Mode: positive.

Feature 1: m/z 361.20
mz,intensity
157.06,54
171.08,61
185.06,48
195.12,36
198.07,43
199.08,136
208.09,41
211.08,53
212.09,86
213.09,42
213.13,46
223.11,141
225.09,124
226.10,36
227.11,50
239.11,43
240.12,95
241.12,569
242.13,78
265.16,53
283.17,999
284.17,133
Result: Ion C21H29O5+, likely [M+H]+ of C21H28O5; structure open. Confidence 0.77. It comes off at 3.0 min.

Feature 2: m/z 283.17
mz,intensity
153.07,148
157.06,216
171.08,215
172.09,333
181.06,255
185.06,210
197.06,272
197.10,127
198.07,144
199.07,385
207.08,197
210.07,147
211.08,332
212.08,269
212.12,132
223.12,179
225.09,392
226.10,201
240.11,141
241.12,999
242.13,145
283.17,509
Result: Ion formula probably C19H23O2+. Confidence 0.84. It comes off at 3.1 min.
Possible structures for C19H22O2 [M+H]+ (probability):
- Miltirone, CC(C)C1=Cc2ccc3c(c2C(=O)C1=O)CCCC3(C)C: 0.19
- 4-(4-methoxy-2-propylphenyl)-2-prop-2-enylphenol, C=CCc1cc(-c2ccc(OC)cc2CCC)ccc1O: 0.03
- not listed: 0.78

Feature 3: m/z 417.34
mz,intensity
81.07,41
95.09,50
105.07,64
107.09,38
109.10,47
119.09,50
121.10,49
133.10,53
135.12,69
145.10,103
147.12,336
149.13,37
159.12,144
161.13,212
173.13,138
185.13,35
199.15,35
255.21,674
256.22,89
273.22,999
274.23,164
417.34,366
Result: [M+H]+ of C27H44O3; best candidate, uncertain: Tigogenin, CC1CCC2(OC1)OC1CC3C4CCC5CC(O)CCC5(C)C4CCC3(C)C1C2C. Likely class: Prenol lipids. Confidence 0.57. It comes off at 3.2 min.
Possible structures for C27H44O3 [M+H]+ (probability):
- Tigogenin, CC1CCC2(OC1)OC1CC3C4CCC5CC(O)CCC5(C)C4CCC3(C)C1C2C: 0.57
- CC1CCC2(OC1)OC1CC3C4CCC5CCC(O)CC5(C)C4CCC3(C)C1C2C: 0.09
- CC1=C(CCC(C)CO)OC2CC3C4CCC5CC(O)CCC5(C)C4CCC3(C)C12: 0.03
- not listed: 0.31

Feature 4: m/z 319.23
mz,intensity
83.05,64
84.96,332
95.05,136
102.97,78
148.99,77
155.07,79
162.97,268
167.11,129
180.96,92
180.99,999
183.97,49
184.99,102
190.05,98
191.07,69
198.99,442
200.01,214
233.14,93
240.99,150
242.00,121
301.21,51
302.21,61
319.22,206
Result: Ion formula probably C20H31O3+. This scan alone may not settle the call. It comes off at 3.9 min.

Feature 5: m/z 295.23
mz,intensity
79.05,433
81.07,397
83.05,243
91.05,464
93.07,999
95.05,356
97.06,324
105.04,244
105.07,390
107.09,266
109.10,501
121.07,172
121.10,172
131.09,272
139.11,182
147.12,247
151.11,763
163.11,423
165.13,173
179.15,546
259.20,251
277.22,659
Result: Ion C18H31O3+, likely [M+H]+ of C18H30O3; structure open. This scan alone may not settle the call. Confidence 0.82. It comes off at 4.0 min.

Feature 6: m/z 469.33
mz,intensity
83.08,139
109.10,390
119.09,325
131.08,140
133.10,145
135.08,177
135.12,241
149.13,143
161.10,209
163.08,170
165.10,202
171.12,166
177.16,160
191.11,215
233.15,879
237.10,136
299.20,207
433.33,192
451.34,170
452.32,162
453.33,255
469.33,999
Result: Ion formula probably C30H45O4+. This scan alone may not settle the call. Confidence 0.62. It comes off at 4.4 min.
Possible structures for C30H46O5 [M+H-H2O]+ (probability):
- 11-Anhydro-16-oxoalisol A, CC(CC(O)C(O)C(C)(C)O)C1=C2C=CC3C4(C)CCC(=O)C(C)(C)C4CCC3(C)C2(C)CC1=O: 0.41
- Alisol C, CC(CC(O)C1OC1(C)C)C1=C2CC(O)C3C4(C)CCC(=O)C(C)(C)C4CCC3(C)C2(C)CC1=O: 0.03
- not listed: 0.56

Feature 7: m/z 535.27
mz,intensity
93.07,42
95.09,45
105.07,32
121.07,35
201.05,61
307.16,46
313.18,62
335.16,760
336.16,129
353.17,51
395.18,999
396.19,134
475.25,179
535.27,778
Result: Ion formula probably C30H40NaO7+. Confidence 0.52. It comes off at 4.4 min.

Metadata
Instrument: Maxis II HD Bruker q-TOF
Run type: standard
Title: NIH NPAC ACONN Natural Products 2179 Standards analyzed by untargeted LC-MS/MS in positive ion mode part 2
